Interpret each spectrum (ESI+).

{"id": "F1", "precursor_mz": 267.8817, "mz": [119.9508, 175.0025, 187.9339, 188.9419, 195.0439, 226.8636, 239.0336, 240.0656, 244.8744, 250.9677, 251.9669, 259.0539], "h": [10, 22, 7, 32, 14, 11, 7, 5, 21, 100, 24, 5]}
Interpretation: Likely inorganic or metal-containing ion. (p = 0.80). Retention 7.1 min.

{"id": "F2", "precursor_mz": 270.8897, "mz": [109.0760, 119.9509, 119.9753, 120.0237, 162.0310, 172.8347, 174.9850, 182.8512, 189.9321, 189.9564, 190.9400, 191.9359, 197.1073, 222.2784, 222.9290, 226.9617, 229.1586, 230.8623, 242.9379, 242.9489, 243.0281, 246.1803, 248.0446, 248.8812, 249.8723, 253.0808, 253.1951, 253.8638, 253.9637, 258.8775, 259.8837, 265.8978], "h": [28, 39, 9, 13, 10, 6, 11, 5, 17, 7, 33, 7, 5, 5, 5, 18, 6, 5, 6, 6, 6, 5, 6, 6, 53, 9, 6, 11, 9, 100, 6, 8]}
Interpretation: Neutral losses: NH3 to 253.8638. No confident formula. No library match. Retention 7.2 min.

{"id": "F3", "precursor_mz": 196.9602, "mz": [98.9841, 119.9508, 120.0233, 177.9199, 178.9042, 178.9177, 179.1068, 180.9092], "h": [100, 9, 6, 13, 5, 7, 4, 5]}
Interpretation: Likely inorganic or metal-containing ion. (p = 0.80). Retention 7.2 min.

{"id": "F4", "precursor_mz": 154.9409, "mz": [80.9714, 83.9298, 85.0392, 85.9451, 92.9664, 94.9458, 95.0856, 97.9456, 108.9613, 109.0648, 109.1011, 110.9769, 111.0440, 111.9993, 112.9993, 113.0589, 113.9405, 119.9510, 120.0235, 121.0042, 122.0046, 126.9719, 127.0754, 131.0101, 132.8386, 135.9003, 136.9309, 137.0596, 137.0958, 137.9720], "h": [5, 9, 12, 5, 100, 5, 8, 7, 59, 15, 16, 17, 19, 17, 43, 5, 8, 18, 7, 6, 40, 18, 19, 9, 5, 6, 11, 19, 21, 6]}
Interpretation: Neutral losses: H2O to 136.9309. No confident formula. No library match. Retention 7.4 min.

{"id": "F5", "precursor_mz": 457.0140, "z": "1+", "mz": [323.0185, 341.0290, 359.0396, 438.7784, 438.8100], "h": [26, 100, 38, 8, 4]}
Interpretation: Neutral losses: H3PO4 to 359.0396. Tentative formulas, best first: C19H14KO11+ (score 0.09, explains 58%). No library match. Retention 7.6 min.

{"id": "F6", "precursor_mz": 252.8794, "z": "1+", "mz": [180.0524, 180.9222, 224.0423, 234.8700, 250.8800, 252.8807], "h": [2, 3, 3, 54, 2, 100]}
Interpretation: Likely inorganic or metal-containing ion. (p = 0.80). Retention 7.7 min.

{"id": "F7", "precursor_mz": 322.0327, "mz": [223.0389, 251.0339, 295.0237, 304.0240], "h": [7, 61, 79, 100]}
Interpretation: Neutral losses: H2O to 304.0240, HCN to 295.0237. Tentative formulas, best first: C9H12N3O8S+ (score 0.34, explains 92%). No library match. Retention 7.7 min.

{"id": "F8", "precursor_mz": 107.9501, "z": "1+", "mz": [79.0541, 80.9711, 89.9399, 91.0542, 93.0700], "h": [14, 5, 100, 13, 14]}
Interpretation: Neutral losses: H2O to 89.9399. No confident formula. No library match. Retention 7.9 min.

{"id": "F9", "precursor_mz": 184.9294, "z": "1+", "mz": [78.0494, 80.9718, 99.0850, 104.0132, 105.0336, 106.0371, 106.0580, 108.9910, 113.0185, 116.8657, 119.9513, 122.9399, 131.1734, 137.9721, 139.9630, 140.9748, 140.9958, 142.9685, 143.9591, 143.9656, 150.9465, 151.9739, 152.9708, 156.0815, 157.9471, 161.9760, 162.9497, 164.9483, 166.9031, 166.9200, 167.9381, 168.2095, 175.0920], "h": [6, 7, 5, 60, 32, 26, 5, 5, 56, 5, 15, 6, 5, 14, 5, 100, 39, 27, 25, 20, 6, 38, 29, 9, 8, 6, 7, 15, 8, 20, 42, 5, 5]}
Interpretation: Neutral losses: H2O to 166.9200. No confident formula. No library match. Retention 8.0 min.

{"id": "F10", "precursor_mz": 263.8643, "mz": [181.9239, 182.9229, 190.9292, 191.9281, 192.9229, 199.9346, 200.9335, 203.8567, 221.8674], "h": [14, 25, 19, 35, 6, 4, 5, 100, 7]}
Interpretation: Likely inorganic or metal-containing ion. (p = 0.80). Retention 8.0 min.

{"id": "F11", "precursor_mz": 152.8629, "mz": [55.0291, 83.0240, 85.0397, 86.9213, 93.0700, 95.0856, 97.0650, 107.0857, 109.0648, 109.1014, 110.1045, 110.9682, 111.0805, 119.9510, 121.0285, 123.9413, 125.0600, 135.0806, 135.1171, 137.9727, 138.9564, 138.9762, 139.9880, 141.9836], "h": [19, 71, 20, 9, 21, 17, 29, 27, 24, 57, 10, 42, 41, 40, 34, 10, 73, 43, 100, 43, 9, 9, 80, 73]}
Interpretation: No confident formula. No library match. Retention 8.1 min.

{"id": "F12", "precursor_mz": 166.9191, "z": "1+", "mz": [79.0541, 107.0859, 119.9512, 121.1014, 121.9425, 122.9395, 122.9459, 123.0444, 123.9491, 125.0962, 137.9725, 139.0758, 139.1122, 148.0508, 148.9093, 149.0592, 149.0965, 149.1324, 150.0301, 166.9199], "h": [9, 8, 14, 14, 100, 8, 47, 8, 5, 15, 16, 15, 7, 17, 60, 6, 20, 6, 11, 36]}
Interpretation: Neutral losses: H2O to 148.9093. No confident formula. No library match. Retention 8.1 min.

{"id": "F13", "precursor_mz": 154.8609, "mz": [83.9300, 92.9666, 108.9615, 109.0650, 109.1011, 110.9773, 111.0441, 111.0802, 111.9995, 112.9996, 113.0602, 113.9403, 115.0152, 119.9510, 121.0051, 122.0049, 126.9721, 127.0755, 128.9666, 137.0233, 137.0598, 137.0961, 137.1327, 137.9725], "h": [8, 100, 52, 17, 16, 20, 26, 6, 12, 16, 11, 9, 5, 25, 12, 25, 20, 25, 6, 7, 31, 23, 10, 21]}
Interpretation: No confident formula. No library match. Retention 8.2 min.

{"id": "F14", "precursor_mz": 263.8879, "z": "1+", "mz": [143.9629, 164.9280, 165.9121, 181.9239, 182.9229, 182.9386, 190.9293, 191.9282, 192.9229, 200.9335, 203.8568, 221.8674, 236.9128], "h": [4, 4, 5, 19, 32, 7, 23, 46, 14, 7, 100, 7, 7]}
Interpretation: Likely inorganic or metal-containing ion. A better scan would help confirm this. (p = 0.72). Retention 8.3 min.

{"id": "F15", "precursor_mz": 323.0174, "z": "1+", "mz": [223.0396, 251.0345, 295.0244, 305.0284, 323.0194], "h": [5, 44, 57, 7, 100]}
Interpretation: Neutral losses: CO to 295.0244. Tentative formulas, best first: C9H11N2O9S+ (score 0.21, explains 88%). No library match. Retention 8.8 min.

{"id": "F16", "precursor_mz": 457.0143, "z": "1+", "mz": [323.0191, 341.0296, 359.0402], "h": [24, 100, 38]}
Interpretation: Neutral losses: H3PO4 to 359.0402. Tentative formulas, best first: C11H15N4O12P2+ (score 0.31, explains 63%). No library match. Retention 8.8 min.

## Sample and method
Source given for the study: environmental samples
MS platform: LTQ Orbitrap Velos Pro
Study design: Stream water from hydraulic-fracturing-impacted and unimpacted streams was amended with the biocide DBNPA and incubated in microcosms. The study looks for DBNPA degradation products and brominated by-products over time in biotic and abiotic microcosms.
Sample: microcosm type: biotic; material: stream water; setting: Laurel stream; treatment: DBNPA biocide; health: hydraulic fracturing impacted; time: day 21
Title: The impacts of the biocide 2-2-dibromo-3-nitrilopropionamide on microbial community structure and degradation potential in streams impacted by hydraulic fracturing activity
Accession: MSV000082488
